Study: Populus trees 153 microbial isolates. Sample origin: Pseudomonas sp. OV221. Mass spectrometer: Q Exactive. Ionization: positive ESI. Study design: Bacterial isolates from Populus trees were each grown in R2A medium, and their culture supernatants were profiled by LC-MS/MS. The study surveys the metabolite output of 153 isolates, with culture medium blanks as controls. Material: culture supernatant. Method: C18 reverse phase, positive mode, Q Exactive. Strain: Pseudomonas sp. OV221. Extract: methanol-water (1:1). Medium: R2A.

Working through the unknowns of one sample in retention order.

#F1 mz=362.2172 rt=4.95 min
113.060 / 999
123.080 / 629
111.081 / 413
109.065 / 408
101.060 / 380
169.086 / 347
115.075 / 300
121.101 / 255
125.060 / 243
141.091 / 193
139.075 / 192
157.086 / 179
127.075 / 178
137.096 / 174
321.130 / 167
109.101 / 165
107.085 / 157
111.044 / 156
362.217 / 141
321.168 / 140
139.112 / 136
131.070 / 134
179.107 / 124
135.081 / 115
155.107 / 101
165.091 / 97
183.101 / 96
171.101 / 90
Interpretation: Likely formula C17H28O7 ([M+NH4]+, ion C17H32NO7+).
Assigned peaks: m/z 101.060 C5H9O2+; m/z 107.085 C8H11+; m/z 109.065 C7H9O+; m/z 109.101 C8H13+; m/z 111.044 C6H7O2+; m/z 111.081 C7H11O+; m/z 113.060 C6H9O2+; m/z 115.075 C6H11O2+; m/z 121.101 C9H13+; m/z 123.080 C8H11O+; m/z 125.060 C7H9O2+; m/z 127.075 C7H11O2+; m/z 131.070 C6H11O3+; m/z 135.081 C9H11O+; m/z 137.096 C9H13O+; m/z 139.075 C8H11O2+; m/z 139.112 C9H15O+; m/z 141.091 C8H13O2+; m/z 155.107 C9H15O2+; m/z 157.086 C8H13O3+; m/z 165.091 C10H13O2+ (loss of C7H19NO5); m/z 169.086 C9H13O3+ (loss of C8H19NO4); m/z 171.101 C9H15O3+ (loss of C8H17NO4); m/z 179.107 C11H15O2+ (loss of C6H17NO5); m/z 183.101 C10H15O3+ (loss of C7H17NO4); m/z 362.217 C17H32NO7+ (precursor)

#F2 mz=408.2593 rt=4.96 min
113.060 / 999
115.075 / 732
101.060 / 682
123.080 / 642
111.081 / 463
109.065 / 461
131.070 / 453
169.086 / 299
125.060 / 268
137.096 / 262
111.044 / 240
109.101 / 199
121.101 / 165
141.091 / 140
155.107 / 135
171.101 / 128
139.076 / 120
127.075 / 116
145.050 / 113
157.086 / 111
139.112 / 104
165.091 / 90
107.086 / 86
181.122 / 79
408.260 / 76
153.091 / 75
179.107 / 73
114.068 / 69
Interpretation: Likely formula C19H34O8 ([M+NH4]+, ion C19H38NO8+).
Assigned peaks: m/z 101.060 C5H9O2+; m/z 107.086 C8H11+; m/z 109.065 C7H9O+; m/z 109.101 C8H13+; m/z 111.044 C6H7O2+; m/z 111.081 C7H11O+; m/z 113.060 C6H9O2+; m/z 115.075 C6H11O2+; m/z 121.101 C9H13+; m/z 123.080 C8H11O+; m/z 125.060 C7H9O2+; m/z 127.075 C7H11O2+; m/z 131.070 C6H11O3+; m/z 137.096 C9H13O+; m/z 139.076 C8H11O2+; m/z 139.112 C9H15O+; m/z 141.091 C8H13O2+; m/z 145.050 C6H9O4+; m/z 153.091 C9H13O2+; m/z 155.107 C9H15O2+; m/z 157.086 C8H13O3+; m/z 165.091 C10H13O2+; m/z 169.086 C9H13O3+; m/z 171.101 C9H15O3+; m/z 179.107 C11H15O2+; m/z 181.122 C11H17O2+; m/z 408.260 C19H38NO8+ (precursor)

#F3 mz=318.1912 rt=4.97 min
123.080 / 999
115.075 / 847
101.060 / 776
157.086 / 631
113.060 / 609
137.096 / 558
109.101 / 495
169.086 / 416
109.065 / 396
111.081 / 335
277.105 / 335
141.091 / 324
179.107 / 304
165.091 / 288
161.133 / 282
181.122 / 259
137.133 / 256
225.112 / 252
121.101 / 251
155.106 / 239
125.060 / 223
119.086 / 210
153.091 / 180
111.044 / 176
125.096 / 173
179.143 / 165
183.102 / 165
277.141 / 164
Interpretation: Likely formula C15H24O6 ([M+NH4]+, ion C15H28NO6+).
Assigned peaks: m/z 101.060 C5H9O2+; m/z 109.065 C7H9O+; m/z 109.101 C8H13+; m/z 111.044 C6H7O2+; m/z 111.081 C7H11O+; m/z 113.060 C6H9O2+; m/z 115.075 C6H11O2+; m/z 119.086 C9H11+ (loss of C6H17NO6); m/z 121.101 C9H13+ (loss of C6H15NO6); m/z 123.080 C8H11O+ (loss of C7H17NO5); m/z 125.060 C7H9O2+ (loss of C8H19NO4); m/z 125.096 C8H13O+ (loss of C7H15NO5); m/z 137.096 C9H13O+ (loss of C6H15NO5); m/z 137.133 C10H17+ (loss of C5H11NO6); m/z 141.091 C8H13O2+ (loss of C7H15NO4); m/z 153.091 C9H13O2+ (loss of C6H15NO4); m/z 155.106 C9H15O2+ (loss of C6H13NO4); m/z 157.086 C8H13O3+ (loss of C7H15NO3); m/z 161.133 C12H17+ (loss of C3H11NO6); m/z 165.091 C10H13O2+ (loss of C5H15NO4); m/z 169.086 C9H13O3+ (loss of C6H15NO3); m/z 179.143 C12H19O+ (loss of C3H9NO5); m/z 181.122 C11H17O2+ (loss of C4H11NO4); m/z 183.102 C10H15O3+ (loss of C5H13NO3); m/z 225.112 C12H17O4+ (loss of C3H11NO2)

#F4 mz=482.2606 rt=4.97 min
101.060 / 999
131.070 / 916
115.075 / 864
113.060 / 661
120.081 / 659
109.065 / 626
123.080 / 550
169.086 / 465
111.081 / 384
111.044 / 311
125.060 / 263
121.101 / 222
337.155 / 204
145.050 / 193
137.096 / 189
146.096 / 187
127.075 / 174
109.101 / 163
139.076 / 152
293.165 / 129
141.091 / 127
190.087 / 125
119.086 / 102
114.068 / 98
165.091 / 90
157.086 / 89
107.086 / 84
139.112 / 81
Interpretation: Tentative composition C21H40NO11+. The call may need more than this one scan.
Assigned peaks: m/z 101.060 C5H9O2+; m/z 107.086 C8H11+; m/z 109.065 C7H9O+; m/z 109.101 C8H13+; m/z 111.044 C6H7O2+; m/z 111.081 C7H11O+; m/z 113.060 C6H9O2+; m/z 115.075 C6H11O2+; m/z 119.086 C9H11+; m/z 121.101 C9H13+; m/z 123.080 C8H11O+; m/z 125.060 C7H9O2+; m/z 127.075 C7H11O2+; m/z 131.070 C6H11O3+; m/z 137.096 C9H13O+; m/z 139.076 C8H11O2+; m/z 139.112 C9H15O+; m/z 141.091 C8H13O2+; m/z 145.050 C6H9O4+; m/z 157.086 C8H13O3+; m/z 165.091 C10H13O2+; m/z 169.086 C9H13O3+; m/z 190.087 C11H12NO2+

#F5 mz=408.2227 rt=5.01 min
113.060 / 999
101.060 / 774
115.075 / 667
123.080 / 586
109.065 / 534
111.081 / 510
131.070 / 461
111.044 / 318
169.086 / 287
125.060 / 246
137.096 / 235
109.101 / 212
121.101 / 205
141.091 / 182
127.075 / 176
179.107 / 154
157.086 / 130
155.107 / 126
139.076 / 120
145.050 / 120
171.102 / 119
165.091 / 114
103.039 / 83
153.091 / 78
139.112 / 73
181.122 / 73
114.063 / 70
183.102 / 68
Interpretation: Likely formula C18H30O9 ([M+NH4]+, ion C18H34NO9+).
Assigned peaks: m/z 101.060 C5H9O2+; m/z 103.039 C4H7O3+; m/z 109.065 C7H9O+; m/z 109.101 C8H13+; m/z 111.044 C6H7O2+; m/z 111.081 C7H11O+; m/z 113.060 C6H9O2+; m/z 115.075 C6H11O2+; m/z 121.101 C9H13+; m/z 123.080 C8H11O+; m/z 125.060 C7H9O2+; m/z 127.075 C7H11O2+; m/z 131.070 C6H11O3+; m/z 137.096 C9H13O+; m/z 139.076 C8H11O2+; m/z 139.112 C9H15O+; m/z 141.091 C8H13O2+; m/z 145.050 C6H9O4+; m/z 153.091 C9H13O2+; m/z 155.107 C9H15O2+; m/z 157.086 C8H13O3+; m/z 165.091 C10H13O2+; m/z 169.086 C9H13O3+; m/z 171.102 C9H15O3+; m/z 179.107 C11H15O2+; m/z 181.122 C11H17O2+; m/z 183.102 C10H15O3+

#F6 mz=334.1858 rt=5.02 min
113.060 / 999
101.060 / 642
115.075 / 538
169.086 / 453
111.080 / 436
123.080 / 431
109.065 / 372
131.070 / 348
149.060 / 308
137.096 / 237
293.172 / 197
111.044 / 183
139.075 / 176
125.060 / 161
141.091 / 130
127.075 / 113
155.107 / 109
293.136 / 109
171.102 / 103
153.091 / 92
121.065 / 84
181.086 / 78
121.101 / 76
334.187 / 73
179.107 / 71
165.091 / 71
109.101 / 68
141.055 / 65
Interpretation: Likely formula C15H24O7 ([M+NH4]+, ion C15H28NO7+).
Assigned peaks: m/z 101.060 C5H9O2+; m/z 109.065 C7H9O+; m/z 109.101 C8H13+; m/z 111.044 C6H7O2+; m/z 111.080 C7H11O+; m/z 113.060 C6H9O2+; m/z 115.075 C6H11O2+; m/z 121.065 C8H9O+; m/z 121.101 C9H13+; m/z 123.080 C8H11O+; m/z 125.060 C7H9O2+; m/z 127.075 C7H11O2+; m/z 131.070 C6H11O3+; m/z 137.096 C9H13O+ (loss of C6H15NO6); m/z 139.075 C8H11O2+ (loss of C7H17NO5); m/z 141.055 C7H9O3+ (loss of C8H19NO4); m/z 141.091 C8H13O2+ (loss of C7H15NO5); m/z 149.060 C9H9O2+ (loss of C6H19NO5); m/z 153.091 C9H13O2+ (loss of C6H15NO5); m/z 155.107 C9H15O2+ (loss of C6H13NO5); m/z 165.091 C10H13O2+ (loss of C5H15NO5); m/z 169.086 C9H13O3+ (loss of C6H15NO4); m/z 171.102 C9H15O3+ (loss of C6H13NO4); m/z 179.107 C11H15O2+ (loss of C4H13NO5); m/z 181.086 C10H13O3+ (loss of C5H15NO4); m/z 334.187 C15H28NO7+ (precursor)

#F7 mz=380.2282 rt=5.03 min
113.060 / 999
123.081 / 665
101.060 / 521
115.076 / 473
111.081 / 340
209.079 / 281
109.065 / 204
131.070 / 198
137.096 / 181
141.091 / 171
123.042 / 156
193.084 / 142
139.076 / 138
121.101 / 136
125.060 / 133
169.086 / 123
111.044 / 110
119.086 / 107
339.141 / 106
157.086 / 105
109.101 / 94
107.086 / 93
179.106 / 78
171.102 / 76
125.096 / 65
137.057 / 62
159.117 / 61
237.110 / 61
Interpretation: Likely formula C17H30O8 ([M+NH4]+, ion C17H34NO8+).
Assigned peaks: m/z 101.060 C5H9O2+; m/z 107.086 C8H11+; m/z 109.065 C7H9O+; m/z 109.101 C8H13+; m/z 111.044 C6H7O2+; m/z 111.081 C7H11O+; m/z 113.060 C6H9O2+; m/z 115.076 C6H11O2+; m/z 119.086 C9H11+; m/z 121.101 C9H13+; m/z 123.081 C8H11O+; m/z 125.060 C7H9O2+; m/z 125.096 C8H13O+; m/z 131.070 C6H11O3+; m/z 137.096 C9H13O+; m/z 139.076 C8H11O2+; m/z 141.091 C8H13O2+; m/z 157.086 C8H13O3+; m/z 159.117 C12H15+; m/z 169.086 C9H13O3+; m/z 171.102 C9H15O3+; m/z 179.106 C11H15O2+

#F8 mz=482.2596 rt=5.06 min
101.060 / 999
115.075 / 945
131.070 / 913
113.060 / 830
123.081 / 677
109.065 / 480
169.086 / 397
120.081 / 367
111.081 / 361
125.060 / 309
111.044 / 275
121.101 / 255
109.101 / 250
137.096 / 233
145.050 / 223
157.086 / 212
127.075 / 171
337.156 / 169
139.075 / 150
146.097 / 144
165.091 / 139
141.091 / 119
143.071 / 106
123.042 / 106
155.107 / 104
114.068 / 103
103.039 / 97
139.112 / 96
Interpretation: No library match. Formula candidates: C21H40NO11+, score 0.87. If right, neutral C21H36O11, [M+NH4]+. If C21H40NO11+: peaks explained: 169.086 C9H13O3+, 165.091 C10H13O2+, 157.086 C8H13O3+, 155.107 C9H15O2+, 145.050 C6H9O4+, 143.071 C7H11O3+, 141.091 C8H13O2+, 139.112 C9H15O+, 139.075 C8H11O2+, 137.096 C9H13O+, 131.070 C6H11O3+, 127.075 C7H11O2+, 125.060 C7H9O2+, 123.081 C8H11O+, 121.101 C9H13+, 115.075 C6H11O2+, 113.060 C6H9O2+, 111.081 C7H11O+, 111.044 C6H7O2+, 109.101 C8H13+, 109.065 C7H9O+, 103.039 C4H7O3+, 101.060 C5H9O2+.

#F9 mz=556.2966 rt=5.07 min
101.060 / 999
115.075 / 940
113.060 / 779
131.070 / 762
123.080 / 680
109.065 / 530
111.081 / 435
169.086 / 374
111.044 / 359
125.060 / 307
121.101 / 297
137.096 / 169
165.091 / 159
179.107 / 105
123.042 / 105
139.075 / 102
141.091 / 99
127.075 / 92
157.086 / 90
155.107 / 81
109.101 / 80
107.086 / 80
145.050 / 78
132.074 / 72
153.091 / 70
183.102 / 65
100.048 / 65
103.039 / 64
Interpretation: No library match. Formula candidates: C24H46NO13+, score 0.89. If right, neutral C24H42O13, [M+NH4]+. If C24H46NO13+: assigned ions: 183.102 C10H15O3+, 179.107 C11H15O2+, 169.086 C9H13O3+, 165.091 C10H13O2+, 157.086 C8H13O3+, 155.107 C9H15O2+, 153.091 C9H13O2+, 145.050 C6H9O4+, 141.091 C8H13O2+, 139.075 C8H11O2+, 137.096 C9H13O+, 131.070 C6H11O3+, 127.075 C7H11O2+, 125.060 C7H9O2+, 123.080 C8H11O+, 121.101 C9H13+, 115.075 C6H11O2+, 113.060 C6H9O2+, 111.081 C7H11O+, 111.044 C6H7O2+, 109.101 C8H13+, 109.065 C7H9O+, 107.086 C8H11+, 103.039 C4H7O3+, 101.060 C5H9O2+.

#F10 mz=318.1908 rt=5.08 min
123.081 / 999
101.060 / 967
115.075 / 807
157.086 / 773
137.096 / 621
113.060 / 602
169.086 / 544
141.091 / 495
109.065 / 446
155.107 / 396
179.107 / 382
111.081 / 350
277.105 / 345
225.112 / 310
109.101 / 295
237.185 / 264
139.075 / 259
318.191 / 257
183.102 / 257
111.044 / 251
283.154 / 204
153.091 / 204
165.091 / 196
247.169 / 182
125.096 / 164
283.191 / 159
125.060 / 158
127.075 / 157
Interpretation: Likely formula C15H24O6 ([M+NH4]+, ion C15H28NO6+).
Assigned peaks: m/z 101.060 C5H9O2+; m/z 109.065 C7H9O+; m/z 109.101 C8H13+; m/z 111.044 C6H7O2+; m/z 111.081 C7H11O+; m/z 113.060 C6H9O2+; m/z 115.075 C6H11O2+; m/z 123.081 C8H11O+ (loss of C7H17NO5); m/z 125.060 C7H9O2+ (loss of C8H19NO4); m/z 125.096 C8H13O+ (loss of C7H15NO5); m/z 127.075 C7H11O2+ (loss of C8H17NO4); m/z 137.096 C9H13O+ (loss of C6H15NO5); m/z 139.075 C8H11O2+ (loss of C7H17NO4); m/z 141.091 C8H13O2+ (loss of C7H15NO4); m/z 153.091 C9H13O2+ (loss of C6H15NO4); m/z 155.107 C9H15O2+ (loss of C6H13NO4); m/z 157.086 C8H13O3+ (loss of C7H15NO3); m/z 165.091 C10H13O2+ (loss of C5H15NO4); m/z 169.086 C9H13O3+ (loss of C6H15NO3); m/z 183.102 C10H15O3+ (loss of C5H13NO3); m/z 225.112 C12H17O4+ (loss of C3H11NO2); m/z 283.154 C15H23O5+ (loss of H2O + NH3); m/z 318.191 C15H28NO6+ (precursor)

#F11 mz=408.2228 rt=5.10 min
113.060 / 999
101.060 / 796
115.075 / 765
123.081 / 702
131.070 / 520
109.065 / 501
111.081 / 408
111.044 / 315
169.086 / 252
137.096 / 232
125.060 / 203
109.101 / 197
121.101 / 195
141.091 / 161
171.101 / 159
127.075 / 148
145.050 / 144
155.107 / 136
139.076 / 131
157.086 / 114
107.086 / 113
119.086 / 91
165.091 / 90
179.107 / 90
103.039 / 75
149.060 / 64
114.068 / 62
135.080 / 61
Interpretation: Likely formula C18H30O9 ([M+NH4]+, ion C18H34NO9+).
Assigned peaks: m/z 101.060 C5H9O2+; m/z 103.039 C4H7O3+; m/z 107.086 C8H11+; m/z 109.065 C7H9O+; m/z 109.101 C8H13+; m/z 111.044 C6H7O2+; m/z 111.081 C7H11O+; m/z 113.060 C6H9O2+; m/z 115.075 C6H11O2+; m/z 119.086 C9H11+; m/z 121.101 C9H13+; m/z 123.081 C8H11O+; m/z 125.060 C7H9O2+; m/z 127.075 C7H11O2+; m/z 131.070 C6H11O3+; m/z 135.080 C9H11O+; m/z 137.096 C9H13O+; m/z 139.076 C8H11O2+; m/z 141.091 C8H13O2+; m/z 145.050 C6H9O4+; m/z 149.060 C9H9O2+; m/z 155.107 C9H15O2+; m/z 157.086 C8H13O3+; m/z 165.091 C10H13O2+; m/z 169.086 C9H13O3+; m/z 171.101 C9H15O3+; m/z 179.107 C11H15O2+

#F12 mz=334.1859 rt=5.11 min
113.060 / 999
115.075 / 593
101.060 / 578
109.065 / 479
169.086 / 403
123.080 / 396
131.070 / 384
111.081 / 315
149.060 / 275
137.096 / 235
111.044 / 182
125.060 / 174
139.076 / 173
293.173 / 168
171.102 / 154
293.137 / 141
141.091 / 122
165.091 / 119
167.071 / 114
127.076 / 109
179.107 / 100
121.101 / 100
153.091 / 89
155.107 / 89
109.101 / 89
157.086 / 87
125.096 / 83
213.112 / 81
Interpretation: Likely formula C15H24O7 ([M+NH4]+, ion C15H28NO7+).
Assigned peaks: m/z 101.060 C5H9O2+; m/z 109.065 C7H9O+; m/z 109.101 C8H13+; m/z 111.044 C6H7O2+; m/z 111.081 C7H11O+; m/z 113.060 C6H9O2+; m/z 115.075 C6H11O2+; m/z 121.101 C9H13+; m/z 123.080 C8H11O+; m/z 125.060 C7H9O2+; m/z 125.096 C8H13O+; m/z 127.076 C7H11O2+; m/z 131.070 C6H11O3+; m/z 137.096 C9H13O+ (loss of C6H15NO6); m/z 139.076 C8H11O2+ (loss of C7H17NO5); m/z 141.091 C8H13O2+ (loss of C7H15NO5); m/z 149.060 C9H9O2+ (loss of C6H19NO5); m/z 153.091 C9H13O2+ (loss of C6H15NO5); m/z 155.107 C9H15O2+ (loss of C6H13NO5); m/z 157.086 C8H13O3+ (loss of C7H15NO4); m/z 165.091 C10H13O2+ (loss of C5H15NO5); m/z 167.071 C9H11O3+ (loss of C6H17NO4); m/z 169.086 C9H13O3+ (loss of C6H15NO4); m/z 171.102 C9H15O3+ (loss of C6H13NO4); m/z 179.107 C11H15O2+ (loss of C4H13NO5); m/z 213.112 C11H17O4+ (loss of C4H11NO3)

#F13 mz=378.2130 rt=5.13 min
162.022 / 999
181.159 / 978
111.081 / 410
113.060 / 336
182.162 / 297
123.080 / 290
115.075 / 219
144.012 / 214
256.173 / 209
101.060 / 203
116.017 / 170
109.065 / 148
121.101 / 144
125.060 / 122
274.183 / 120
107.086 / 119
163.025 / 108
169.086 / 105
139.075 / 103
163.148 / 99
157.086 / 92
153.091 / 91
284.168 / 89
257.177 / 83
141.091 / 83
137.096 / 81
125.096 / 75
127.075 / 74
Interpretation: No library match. Formula candidates: C18H36NO3S2+, score 0.80. If right, neutral C18H35NO3S2, [M+H]+. If C18H36NO3S2+: fragment formulas: 284.168 C15H26NO2S+, 274.183 C14H28NO2S+, 256.173 C14H26NOS+, 181.159 C12H21O+, 169.086 C9H13O3+, 163.148 C12H19+, 162.022 C5H8NO3S+, 157.086 C8H13O3+, 153.091 C9H13O2+, 144.012 C5H6NO2S+, 141.091 C8H13O2+, 139.075 C8H11O2+, 137.096 C9H13O+, 127.075 C7H11O2+, 125.096 C8H13O+, 125.060 C7H9O2+, 123.080 C8H11O+, 121.101 C9H13+, 116.017 C4H6NOS+, 115.075 C6H11O2+, 113.060 C6H9O2+, 111.081 C7H11O+, 109.065 C7H9O+, 107.086 C8H11+, 101.060 C5H9O2+.

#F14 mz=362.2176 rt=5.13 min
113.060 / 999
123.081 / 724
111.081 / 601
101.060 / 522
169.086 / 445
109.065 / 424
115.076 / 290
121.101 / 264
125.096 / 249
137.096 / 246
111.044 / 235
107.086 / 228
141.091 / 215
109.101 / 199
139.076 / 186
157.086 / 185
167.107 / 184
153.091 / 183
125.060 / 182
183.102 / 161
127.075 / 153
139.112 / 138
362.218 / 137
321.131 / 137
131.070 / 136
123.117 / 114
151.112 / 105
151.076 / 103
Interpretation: Likely formula C17H28O7 ([M+NH4]+, ion C17H32NO7+).
Assigned peaks: m/z 101.060 C5H9O2+; m/z 107.086 C8H11+; m/z 109.065 C7H9O+; m/z 109.101 C8H13+; m/z 111.044 C6H7O2+; m/z 111.081 C7H11O+; m/z 113.060 C6H9O2+; m/z 115.076 C6H11O2+; m/z 121.101 C9H13+; m/z 123.081 C8H11O+; m/z 123.117 C9H15+; m/z 125.060 C7H9O2+; m/z 125.096 C8H13O+; m/z 127.075 C7H11O2+; m/z 131.070 C6H11O3+; m/z 137.096 C9H13O+; m/z 139.076 C8H11O2+; m/z 139.112 C9H15O+; m/z 141.091 C8H13O2+; m/z 151.076 C9H11O2+; m/z 151.112 C10H15O+; m/z 153.091 C9H13O2+; m/z 157.086 C8H13O3+; m/z 167.107 C10H15O2+ (loss of C7H17NO5); m/z 169.086 C9H13O3+ (loss of C8H19NO4); m/z 183.102 C10H15O3+ (loss of C7H17NO4); m/z 362.218 C17H32NO7+ (precursor)

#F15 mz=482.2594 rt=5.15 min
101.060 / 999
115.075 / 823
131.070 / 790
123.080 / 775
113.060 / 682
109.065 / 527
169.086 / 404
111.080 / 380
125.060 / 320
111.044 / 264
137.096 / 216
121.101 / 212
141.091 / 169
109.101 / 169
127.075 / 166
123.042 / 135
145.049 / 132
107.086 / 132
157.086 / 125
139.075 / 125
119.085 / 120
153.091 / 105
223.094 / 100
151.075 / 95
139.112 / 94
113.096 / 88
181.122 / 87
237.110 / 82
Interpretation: Tentative composition C21H40NO11+. The call may need more than this one scan.
Assigned peaks: m/z 101.060 C5H9O2+; m/z 107.086 C8H11+; m/z 109.065 C7H9O+; m/z 109.101 C8H13+; m/z 111.044 C6H7O2+; m/z 111.080 C7H11O+; m/z 113.060 C6H9O2+; m/z 113.096 C7H13O+; m/z 115.075 C6H11O2+; m/z 119.085 C9H11+; m/z 121.101 C9H13+; m/z 123.080 C8H11O+; m/z 125.060 C7H9O2+; m/z 127.075 C7H11O2+; m/z 131.070 C6H11O3+; m/z 137.096 C9H13O+; m/z 139.075 C8H11O2+; m/z 139.112 C9H15O+; m/z 141.091 C8H13O2+; m/z 145.049 C6H9O4+; m/z 151.075 C9H11O2+; m/z 153.091 C9H13O2+; m/z 157.086 C8H13O3+; m/z 169.086 C9H13O3+; m/z 181.122 C11H17O2+

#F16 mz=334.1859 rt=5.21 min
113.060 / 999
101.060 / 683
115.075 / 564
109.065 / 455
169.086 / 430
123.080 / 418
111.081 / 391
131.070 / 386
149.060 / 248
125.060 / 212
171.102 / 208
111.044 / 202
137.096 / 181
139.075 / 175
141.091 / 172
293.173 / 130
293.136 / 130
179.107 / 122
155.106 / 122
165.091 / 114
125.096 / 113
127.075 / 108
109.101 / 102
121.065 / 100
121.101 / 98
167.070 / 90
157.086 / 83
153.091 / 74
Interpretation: Likely formula C15H24O7 ([M+NH4]+, ion C15H28NO7+).
Assigned peaks: m/z 101.060 C5H9O2+; m/z 109.065 C7H9O+; m/z 109.101 C8H13+; m/z 111.044 C6H7O2+; m/z 111.081 C7H11O+; m/z 113.060 C6H9O2+; m/z 115.075 C6H11O2+; m/z 121.065 C8H9O+; m/z 121.101 C9H13+; m/z 123.080 C8H11O+; m/z 125.060 C7H9O2+; m/z 125.096 C8H13O+; m/z 127.075 C7H11O2+; m/z 131.070 C6H11O3+; m/z 137.096 C9H13O+ (loss of C6H15NO6); m/z 139.075 C8H11O2+ (loss of C7H17NO5); m/z 141.091 C8H13O2+ (loss of C7H15NO5); m/z 149.060 C9H9O2+ (loss of C6H19NO5); m/z 153.091 C9H13O2+ (loss of C6H15NO5); m/z 155.106 C9H15O2+ (loss of C6H13NO5); m/z 157.086 C8H13O3+ (loss of C7H15NO4); m/z 165.091 C10H13O2+ (loss of C5H15NO5); m/z 167.070 C9H11O3+ (loss of C6H17NO4); m/z 169.086 C9H13O3+ (loss of C6H15NO4); m/z 171.102 C9H15O3+ (loss of C6H13NO4); m/z 179.107 C11H15O2+ (loss of C4H13NO5)

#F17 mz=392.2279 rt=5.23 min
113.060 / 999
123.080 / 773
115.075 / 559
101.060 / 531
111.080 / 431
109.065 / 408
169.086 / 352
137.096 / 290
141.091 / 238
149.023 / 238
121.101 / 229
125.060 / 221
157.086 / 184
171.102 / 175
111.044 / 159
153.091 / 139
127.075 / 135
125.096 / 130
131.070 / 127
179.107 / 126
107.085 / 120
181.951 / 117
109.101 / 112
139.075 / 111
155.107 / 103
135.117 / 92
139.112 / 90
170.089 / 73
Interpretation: Likely formula C18H30O8 ([M+NH4]+, ion C18H34NO8+).
Assigned peaks: m/z 101.060 C5H9O2+; m/z 107.085 C8H11+; m/z 109.065 C7H9O+; m/z 109.101 C8H13+; m/z 111.044 C6H7O2+; m/z 111.080 C7H11O+; m/z 113.060 C6H9O2+; m/z 115.075 C6H11O2+; m/z 121.101 C9H13+; m/z 123.080 C8H11O+; m/z 125.060 C7H9O2+; m/z 125.096 C8H13O+; m/z 127.075 C7H11O2+; m/z 131.070 C6H11O3+; m/z 135.117 C10H15+; m/z 137.096 C9H13O+; m/z 139.075 C8H11O2+; m/z 139.112 C9H15O+; m/z 141.091 C8H13O2+; m/z 149.023 C8H5O3+; m/z 153.091 C9H13O2+; m/z 155.107 C9H15O2+; m/z 157.086 C8H13O3+; m/z 169.086 C9H13O3+; m/z 171.102 C9H15O3+; m/z 179.107 C11H15O2+

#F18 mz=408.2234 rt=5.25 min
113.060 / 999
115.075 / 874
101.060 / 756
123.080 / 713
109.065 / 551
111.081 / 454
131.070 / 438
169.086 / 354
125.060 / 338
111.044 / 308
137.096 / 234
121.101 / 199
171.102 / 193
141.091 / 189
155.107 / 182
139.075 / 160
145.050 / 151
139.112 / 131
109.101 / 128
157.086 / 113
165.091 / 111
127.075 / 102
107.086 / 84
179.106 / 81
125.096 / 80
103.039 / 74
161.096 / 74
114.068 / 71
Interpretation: Likely formula C18H30O9 ([M+NH4]+, ion C18H34NO9+).
Assigned peaks: m/z 101.060 C5H9O2+; m/z 103.039 C4H7O3+; m/z 107.086 C8H11+; m/z 109.065 C7H9O+; m/z 109.101 C8H13+; m/z 111.044 C6H7O2+; m/z 111.081 C7H11O+; m/z 113.060 C6H9O2+; m/z 115.075 C6H11O2+; m/z 121.101 C9H13+; m/z 123.080 C8H11O+; m/z 125.060 C7H9O2+; m/z 125.096 C8H13O+; m/z 127.075 C7H11O2+; m/z 131.070 C6H11O3+; m/z 137.096 C9H13O+; m/z 139.075 C8H11O2+; m/z 139.112 C9H15O+; m/z 141.091 C8H13O2+; m/z 145.050 C6H9O4+; m/z 155.107 C9H15O2+; m/z 157.086 C8H13O3+; m/z 161.096 C11H13O+; m/z 165.091 C10H13O2+; m/z 169.086 C9H13O3+; m/z 171.102 C9H15O3+; m/z 179.106 C11H15O2+

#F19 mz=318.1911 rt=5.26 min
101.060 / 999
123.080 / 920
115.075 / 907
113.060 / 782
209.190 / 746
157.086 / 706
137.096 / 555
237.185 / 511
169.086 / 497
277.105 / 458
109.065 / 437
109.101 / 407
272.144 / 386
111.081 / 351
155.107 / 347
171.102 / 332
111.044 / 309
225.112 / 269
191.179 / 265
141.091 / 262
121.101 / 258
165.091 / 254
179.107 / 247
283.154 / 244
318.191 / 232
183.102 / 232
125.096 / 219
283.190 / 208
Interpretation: Likely formula C15H24O6 ([M+NH4]+, ion C15H28NO6+).
Assigned peaks: m/z 101.060 C5H9O2+; m/z 109.065 C7H9O+; m/z 109.101 C8H13+; m/z 111.044 C6H7O2+; m/z 111.081 C7H11O+; m/z 113.060 C6H9O2+; m/z 115.075 C6H11O2+; m/z 121.101 C9H13+ (loss of C6H15NO6); m/z 123.080 C8H11O+ (loss of C7H17NO5); m/z 125.096 C8H13O+ (loss of C7H15NO5); m/z 137.096 C9H13O+ (loss of C6H15NO5); m/z 141.091 C8H13O2+ (loss of C7H15NO4); m/z 155.107 C9H15O2+ (loss of C6H13NO4); m/z 157.086 C8H13O3+ (loss of C7H15NO3); m/z 165.091 C10H13O2+ (loss of C5H15NO4); m/z 169.086 C9H13O3+ (loss of C6H15NO3); m/z 171.102 C9H15O3+ (loss of C6H13NO3); m/z 183.102 C10H15O3+ (loss of C5H13NO3); m/z 191.179 C14H23+ (loss of CH5NO6); m/z 209.190 C14H25O+ (loss of CH3NO5); m/z 225.112 C12H17O4+ (loss of C3H11NO2); m/z 283.154 C15H23O5+ (loss of H2O + NH3); m/z 318.191 C15H28NO6+ (precursor)
